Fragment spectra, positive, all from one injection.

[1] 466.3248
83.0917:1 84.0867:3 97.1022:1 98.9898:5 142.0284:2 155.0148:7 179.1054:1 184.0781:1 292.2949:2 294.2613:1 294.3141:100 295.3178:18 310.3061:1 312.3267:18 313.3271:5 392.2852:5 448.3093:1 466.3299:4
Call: Composition C23H49NO6P+; not identified further. This scan alone may not settle the call. RT = 7.3 min

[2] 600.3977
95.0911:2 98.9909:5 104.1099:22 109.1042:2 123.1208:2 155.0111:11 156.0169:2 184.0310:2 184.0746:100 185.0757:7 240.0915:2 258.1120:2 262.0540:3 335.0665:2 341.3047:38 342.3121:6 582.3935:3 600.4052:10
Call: Likely the lipid LPC 24:4 (C32H58NO7P, [M+H]+). This scan alone may not settle the call. RT = 7.4 min

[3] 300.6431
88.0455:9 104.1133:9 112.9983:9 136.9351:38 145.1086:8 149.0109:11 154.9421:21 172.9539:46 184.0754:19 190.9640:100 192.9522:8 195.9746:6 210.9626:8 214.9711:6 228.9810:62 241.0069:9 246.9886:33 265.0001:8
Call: Reads as inorganic or metal-containing ion. RT = 7.4 min

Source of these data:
Organism: Mus musculus
Acquired on: maXis 4G
Study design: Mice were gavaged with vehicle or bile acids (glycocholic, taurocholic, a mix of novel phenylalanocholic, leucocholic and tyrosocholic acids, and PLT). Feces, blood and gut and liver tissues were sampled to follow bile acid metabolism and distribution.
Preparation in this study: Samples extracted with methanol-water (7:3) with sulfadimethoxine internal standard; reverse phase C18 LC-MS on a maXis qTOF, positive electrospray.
Material: colon
Treatment: PLT bile acid gavage
Extract: methanol-water (7:3)
Data set: Bile acids gavage experiment
